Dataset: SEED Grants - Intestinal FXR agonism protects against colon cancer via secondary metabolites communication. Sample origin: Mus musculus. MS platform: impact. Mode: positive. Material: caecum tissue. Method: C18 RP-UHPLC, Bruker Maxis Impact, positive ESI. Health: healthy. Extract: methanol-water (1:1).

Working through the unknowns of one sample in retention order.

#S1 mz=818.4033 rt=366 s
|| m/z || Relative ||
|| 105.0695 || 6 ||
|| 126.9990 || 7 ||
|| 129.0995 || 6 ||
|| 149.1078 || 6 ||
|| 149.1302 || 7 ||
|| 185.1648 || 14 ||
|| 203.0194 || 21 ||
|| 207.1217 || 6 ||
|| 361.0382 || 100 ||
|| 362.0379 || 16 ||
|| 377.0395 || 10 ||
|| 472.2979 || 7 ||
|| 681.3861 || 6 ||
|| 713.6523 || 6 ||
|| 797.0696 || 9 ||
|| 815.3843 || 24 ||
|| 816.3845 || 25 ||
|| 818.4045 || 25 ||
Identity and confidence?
Tentative composition C41H62NaO15+. What was isolated is the M+1 isotope of that ion.

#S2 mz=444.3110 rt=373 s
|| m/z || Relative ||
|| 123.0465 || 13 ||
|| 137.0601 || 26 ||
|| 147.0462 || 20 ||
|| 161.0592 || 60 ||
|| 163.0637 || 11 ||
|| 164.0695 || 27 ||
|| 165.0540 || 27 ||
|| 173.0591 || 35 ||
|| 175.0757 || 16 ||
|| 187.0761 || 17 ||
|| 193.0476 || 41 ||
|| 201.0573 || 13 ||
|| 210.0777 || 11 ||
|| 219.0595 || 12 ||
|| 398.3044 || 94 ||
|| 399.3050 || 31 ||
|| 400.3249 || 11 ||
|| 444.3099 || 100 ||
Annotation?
Likely formula C27H41NO4 ([M+H]+, ion C27H42NO4+).
Fragment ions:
  m/z 137.0601 C8H9O2+
  m/z 161.0592 C10H9O2+
  m/z 164.0695 C9H10NO2+
  m/z 165.0540 C9H9O3+
  m/z 173.0591 C11H9O2+
  m/z 175.0757 C11H11O2+
  m/z 398.3044 C26H40NO2+ (loss of CH2O2)
  m/z 444.3099 precursor
Possible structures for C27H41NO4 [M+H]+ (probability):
  CCC=CCC=CCC=CCCCCCCCCNC(Cc1ccc(O)c(O)c1)C(=O)O (in silico), p=19%
  other, p=81%

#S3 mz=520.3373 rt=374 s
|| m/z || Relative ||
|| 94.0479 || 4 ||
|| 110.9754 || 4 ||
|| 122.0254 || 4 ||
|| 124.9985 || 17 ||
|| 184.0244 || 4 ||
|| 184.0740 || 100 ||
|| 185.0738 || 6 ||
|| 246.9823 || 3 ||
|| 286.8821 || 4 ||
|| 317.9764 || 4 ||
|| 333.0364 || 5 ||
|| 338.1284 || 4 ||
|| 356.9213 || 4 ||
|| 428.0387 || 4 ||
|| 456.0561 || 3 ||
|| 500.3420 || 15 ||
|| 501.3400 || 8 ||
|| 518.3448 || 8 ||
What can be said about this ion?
Tentative composition C26H51NO7P+. A better scan would help confirm this.

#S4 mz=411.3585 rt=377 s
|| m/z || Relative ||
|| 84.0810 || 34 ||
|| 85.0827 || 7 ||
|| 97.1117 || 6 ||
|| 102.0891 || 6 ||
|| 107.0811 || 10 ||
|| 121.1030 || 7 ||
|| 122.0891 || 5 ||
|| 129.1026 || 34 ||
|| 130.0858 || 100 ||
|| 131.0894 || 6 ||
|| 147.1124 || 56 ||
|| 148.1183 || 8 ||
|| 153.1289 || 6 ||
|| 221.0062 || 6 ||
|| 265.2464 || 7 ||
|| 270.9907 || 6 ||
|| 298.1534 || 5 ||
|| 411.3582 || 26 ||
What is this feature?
Likely formula C24H46N2O3 ([M+H]+, ion C24H47N2O3+). Class: Carboxylic acids and derivatives. A better scan would help confirm this.
Fragment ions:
  m/z 84.0810 C5H10N+
  m/z 107.0811 C3H11N2O2+
  m/z 129.1026 C6H13N2O+
  m/z 130.0858 C6H12NO2+
  m/z 147.1124 C6H15N2O2+
  m/z 411.3582 precursor

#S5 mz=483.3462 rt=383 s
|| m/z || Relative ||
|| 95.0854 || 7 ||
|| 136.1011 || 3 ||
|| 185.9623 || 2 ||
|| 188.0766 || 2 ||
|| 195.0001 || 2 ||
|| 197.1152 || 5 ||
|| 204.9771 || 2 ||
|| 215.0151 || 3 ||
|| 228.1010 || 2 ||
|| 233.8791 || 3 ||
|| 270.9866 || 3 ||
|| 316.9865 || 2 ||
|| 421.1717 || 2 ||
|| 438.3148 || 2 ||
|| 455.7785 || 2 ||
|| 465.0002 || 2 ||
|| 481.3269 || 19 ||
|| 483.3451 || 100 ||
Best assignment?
Tentative composition C29H48NaO4+. A better scan would help confirm this.

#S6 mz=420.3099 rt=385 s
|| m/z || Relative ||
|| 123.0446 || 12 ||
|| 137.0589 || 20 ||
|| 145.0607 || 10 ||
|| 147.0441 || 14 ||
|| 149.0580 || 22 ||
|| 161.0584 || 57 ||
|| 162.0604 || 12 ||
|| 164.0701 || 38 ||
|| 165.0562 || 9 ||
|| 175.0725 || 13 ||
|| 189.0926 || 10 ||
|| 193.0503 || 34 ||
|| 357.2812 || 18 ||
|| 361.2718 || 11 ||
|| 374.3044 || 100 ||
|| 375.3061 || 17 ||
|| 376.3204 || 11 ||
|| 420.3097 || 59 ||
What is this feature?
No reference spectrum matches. No confident formula. Precursor loses CO2 to 376.3204, CH2O2 to 374.3044. Low-mass fragments fit 145.0607 C5H9N2O3+.

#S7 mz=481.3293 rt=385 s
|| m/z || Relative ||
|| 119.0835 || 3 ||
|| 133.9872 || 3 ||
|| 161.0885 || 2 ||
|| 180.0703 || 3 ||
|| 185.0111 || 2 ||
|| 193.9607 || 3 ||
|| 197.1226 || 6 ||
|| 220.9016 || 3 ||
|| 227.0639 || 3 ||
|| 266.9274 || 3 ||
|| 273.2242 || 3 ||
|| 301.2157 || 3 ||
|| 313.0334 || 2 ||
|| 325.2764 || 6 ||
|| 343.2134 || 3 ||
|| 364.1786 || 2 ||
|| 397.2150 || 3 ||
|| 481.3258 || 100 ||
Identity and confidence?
The ion is C29H46NaO4+. This ion alone may not settle the call.

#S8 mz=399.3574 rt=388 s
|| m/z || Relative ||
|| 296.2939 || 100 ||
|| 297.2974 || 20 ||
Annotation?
Likely pendecamaine, CCCCCCCCCCCCCCCC(=O)NCCC[N+](C)(C)CC(=O)[O-] or a close isomer (C23H46N2O3, [M+H]+).
Fragment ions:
  m/z 296.2939 C19H38NO+
Possible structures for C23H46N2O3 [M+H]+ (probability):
  pendecamaine, CCCCCCCCCCCCCCCC(=O)NCCC[N+](C)(C)CC(=O)[O-], p=73%
  other, p=27%

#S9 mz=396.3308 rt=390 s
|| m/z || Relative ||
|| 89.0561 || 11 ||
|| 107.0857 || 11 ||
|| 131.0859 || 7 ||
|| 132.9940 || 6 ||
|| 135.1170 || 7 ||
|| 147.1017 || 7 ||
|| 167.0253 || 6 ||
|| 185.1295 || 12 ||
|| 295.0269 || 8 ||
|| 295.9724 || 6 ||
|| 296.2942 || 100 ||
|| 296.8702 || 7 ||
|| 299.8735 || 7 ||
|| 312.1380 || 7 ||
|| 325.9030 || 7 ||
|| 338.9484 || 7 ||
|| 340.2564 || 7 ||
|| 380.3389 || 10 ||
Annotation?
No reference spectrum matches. No confident formula. Low-mass fragments fit 147.1017 C7H15O3+, 135.1170 C10H15+, 107.0857 C8H11+.

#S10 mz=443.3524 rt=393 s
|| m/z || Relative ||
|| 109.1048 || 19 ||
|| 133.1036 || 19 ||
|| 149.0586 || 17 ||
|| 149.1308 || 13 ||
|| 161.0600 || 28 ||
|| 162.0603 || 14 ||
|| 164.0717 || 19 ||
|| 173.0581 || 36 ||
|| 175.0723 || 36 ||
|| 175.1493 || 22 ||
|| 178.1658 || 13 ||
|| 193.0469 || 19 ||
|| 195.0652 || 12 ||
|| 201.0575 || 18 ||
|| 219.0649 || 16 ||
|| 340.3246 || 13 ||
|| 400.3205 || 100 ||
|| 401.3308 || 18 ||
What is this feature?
The ion is C29H47O3+. A better scan would help confirm this. Much of the strong signal is not assigned to this ion.

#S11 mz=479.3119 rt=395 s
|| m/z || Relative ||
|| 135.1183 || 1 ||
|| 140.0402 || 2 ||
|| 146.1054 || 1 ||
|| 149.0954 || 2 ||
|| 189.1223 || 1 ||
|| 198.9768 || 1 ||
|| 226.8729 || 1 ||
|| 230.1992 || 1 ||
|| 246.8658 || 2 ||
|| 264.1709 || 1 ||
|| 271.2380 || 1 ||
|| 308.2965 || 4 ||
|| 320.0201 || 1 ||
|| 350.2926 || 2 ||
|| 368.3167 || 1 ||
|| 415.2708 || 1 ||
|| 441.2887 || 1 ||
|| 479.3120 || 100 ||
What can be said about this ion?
Tentative composition C29H44NaO4+. This ion alone may not settle the call.

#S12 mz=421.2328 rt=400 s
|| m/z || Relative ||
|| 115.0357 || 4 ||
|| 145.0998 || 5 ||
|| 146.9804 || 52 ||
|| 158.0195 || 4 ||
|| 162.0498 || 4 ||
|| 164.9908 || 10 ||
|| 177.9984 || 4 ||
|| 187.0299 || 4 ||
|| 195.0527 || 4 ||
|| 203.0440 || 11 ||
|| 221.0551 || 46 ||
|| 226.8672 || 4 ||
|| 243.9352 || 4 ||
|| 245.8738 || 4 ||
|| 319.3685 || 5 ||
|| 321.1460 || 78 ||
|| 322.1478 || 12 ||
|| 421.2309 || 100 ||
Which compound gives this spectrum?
Tentatively Tri(butoxyethyl)phosphate, CCCCOCCOP(=O)(OCCOCCCC)OCCOCCCC (C18H39O7P, [M+Na]+).

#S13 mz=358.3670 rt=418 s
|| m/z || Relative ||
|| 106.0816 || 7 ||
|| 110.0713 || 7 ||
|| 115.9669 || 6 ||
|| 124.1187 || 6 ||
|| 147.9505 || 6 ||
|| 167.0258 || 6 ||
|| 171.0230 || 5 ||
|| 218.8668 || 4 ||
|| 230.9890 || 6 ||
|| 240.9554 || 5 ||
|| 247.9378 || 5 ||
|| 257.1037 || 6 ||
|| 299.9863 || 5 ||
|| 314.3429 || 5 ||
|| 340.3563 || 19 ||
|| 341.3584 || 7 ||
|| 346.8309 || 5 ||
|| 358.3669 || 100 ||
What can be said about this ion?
The ion is C22H48NO2+. A better scan would help confirm this.

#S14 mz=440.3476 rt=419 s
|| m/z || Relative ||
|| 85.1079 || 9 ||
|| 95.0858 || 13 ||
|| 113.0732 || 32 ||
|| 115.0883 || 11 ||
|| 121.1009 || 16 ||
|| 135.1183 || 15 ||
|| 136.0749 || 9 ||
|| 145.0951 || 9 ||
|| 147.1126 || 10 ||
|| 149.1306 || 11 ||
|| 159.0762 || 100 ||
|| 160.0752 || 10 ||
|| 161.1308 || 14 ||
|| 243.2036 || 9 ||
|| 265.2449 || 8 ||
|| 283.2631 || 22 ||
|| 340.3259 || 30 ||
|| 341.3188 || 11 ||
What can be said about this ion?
Likely formula C24H45N3O4 ([M+H]+, ion C24H46N3O4+). A better scan would help confirm this.
Fragment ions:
  m/z 95.0858 C7H11+
  m/z 121.1009 C9H13+
  m/z 136.0749 C8H10NO+
  m/z 147.1126 C6H15N2O2+
  m/z 159.0762 C6H11N2O3+
  m/z 160.0752 C10H10NO+
  m/z 283.2631 C18H35O2+

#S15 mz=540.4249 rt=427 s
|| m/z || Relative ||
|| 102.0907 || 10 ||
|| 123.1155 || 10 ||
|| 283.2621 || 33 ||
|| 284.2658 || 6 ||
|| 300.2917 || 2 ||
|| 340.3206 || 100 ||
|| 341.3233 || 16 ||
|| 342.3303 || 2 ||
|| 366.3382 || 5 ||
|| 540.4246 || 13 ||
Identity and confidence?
Likely formula C31H57NO6 ([M+H]+, ion C31H58NO6+).
Fragment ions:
  m/z 102.0907 C5H12NO+
  m/z 283.2621 C18H35O2+
  m/z 340.3206 C21H42NO2+
  m/z 540.4246 precursor
Possible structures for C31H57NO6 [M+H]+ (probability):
  CCCCCCCCCCCCCCCC(=O)OCCN1C(C)(C)CC(OC(=O)CCC(=O)O)CC1(C)C (in silico), p=23%
  other, p=77%
